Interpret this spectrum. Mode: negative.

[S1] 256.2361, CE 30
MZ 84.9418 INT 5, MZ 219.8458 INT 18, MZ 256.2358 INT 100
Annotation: The ion is C16H31O2-. What was isolated is the M+1 isotope of that ion. The spectrum may be mixed. RT 0.7 min.

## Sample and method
Acquired on: Thermo Orbitrap ID-X Tribrid
Preparation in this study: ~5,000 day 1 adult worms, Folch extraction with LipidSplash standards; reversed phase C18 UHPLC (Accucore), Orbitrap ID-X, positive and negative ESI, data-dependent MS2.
Run type: pooled QC
Method: negative mode lipidomics, C18
This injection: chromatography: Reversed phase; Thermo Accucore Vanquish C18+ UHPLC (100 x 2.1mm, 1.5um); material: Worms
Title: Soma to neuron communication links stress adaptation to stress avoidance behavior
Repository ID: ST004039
